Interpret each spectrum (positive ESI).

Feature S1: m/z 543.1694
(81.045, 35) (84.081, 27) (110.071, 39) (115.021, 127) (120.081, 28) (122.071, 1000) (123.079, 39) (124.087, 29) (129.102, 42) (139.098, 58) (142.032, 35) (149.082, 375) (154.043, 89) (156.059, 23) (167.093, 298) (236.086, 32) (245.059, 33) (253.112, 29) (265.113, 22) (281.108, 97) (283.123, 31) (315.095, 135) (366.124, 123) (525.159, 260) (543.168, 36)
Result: Neutral losses: H2O to 525.159. Fragments with one fitting formula: 149.082 C7H9N4+, 139.098 C6H11N4+, 122.071 C6H8N3+. No confident formula. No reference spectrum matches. tR 127 s.

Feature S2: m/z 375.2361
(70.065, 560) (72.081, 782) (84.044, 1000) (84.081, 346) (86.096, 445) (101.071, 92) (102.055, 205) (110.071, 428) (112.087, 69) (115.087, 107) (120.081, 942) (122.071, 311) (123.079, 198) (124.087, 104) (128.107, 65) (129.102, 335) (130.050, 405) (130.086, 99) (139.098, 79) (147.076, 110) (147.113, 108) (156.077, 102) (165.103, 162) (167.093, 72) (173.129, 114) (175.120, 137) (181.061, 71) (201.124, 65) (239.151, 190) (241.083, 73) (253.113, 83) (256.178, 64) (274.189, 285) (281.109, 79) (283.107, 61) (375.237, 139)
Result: Best ion formula, uncertain: C15H31N6O5+. Confidence 0.54. tR 130 s.
Assigned peaks: m/z 375.237 precursor; m/z 239.151 C11H19N4O2+; m/z 201.124 C9H17N2O3+; m/z 181.061 C8H9N2O3+; m/z 175.120 C6H15N4O2+; m/z 173.129 C8H17N2O2+; m/z 167.093 C7H11N4O+; m/z 165.103 C9H13N2O+; m/z 156.077 C6H10N3O2+; m/z 147.113 C6H15N2O2+; m/z 147.076 C5H11N2O3+; m/z 139.098 C6H11N4+; m/z 130.086 C6H12NO2+; m/z 130.050 C5H8NO3+; m/z 129.102 C6H13N2O+; m/z 128.107 C7H14NO+; m/z 124.087 C6H10N3+; m/z 123.079 C6H9N3+•; m/z 122.071 C6H8N3+; m/z 120.081 C8H10N+; m/z 115.087 C5H11N2O+; m/z 112.087 C5H10N3+; m/z 110.071 C5H8N3+; m/z 102.055 C4H8NO2+; m/z 101.071 C4H9N2O+; m/z 86.096 C5H12N+; m/z 84.081 C5H10N+; m/z 84.044 C4H6NO+; m/z 72.081 C4H10N+; m/z 70.065 C4H8N+

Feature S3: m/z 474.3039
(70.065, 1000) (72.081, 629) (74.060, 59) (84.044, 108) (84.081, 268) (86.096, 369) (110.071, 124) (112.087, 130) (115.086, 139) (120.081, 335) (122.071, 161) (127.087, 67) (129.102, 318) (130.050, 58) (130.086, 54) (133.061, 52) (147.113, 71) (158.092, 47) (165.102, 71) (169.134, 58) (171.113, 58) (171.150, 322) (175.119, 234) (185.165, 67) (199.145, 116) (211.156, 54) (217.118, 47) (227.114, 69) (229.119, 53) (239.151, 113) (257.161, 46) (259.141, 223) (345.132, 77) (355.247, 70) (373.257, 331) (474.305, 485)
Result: Fragments with one fitting formula: 171.150 C9H19N2O+, 169.134 C9H17N2O+, 147.113 C6H15N2O2+, 130.086 C6H12NO2+, 130.050 C5H8NO3+, 129.102 C6H13N2O+, 127.087 C6H11N2O+, 122.071 C6H8N3+, 120.081 C8H10N+, 115.086 C5H11N2O+, 112.087 C5H10N3+, 110.071 C5H8N3+, 86.096 C5H12N+, 84.081 C5H10N+, 84.044 C4H6NO+, 74.060 C3H8NO+, 72.081 C4H10N+, 70.065 C4H8N+. Commonly read as 120.081 (phenylalanine immonium), 86.096 (leucine or isoleucine immonium), 84.081 (lysine or pipecolate immonium), though other structures fit. No confident formula. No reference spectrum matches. tR 130 s.

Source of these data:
Organism or sample type: Escherichia coli
Acquired on: Orbitrap ID-X
Extract: XAD resin
Method: Orbitrap ID-X LC-MS/MS
Title: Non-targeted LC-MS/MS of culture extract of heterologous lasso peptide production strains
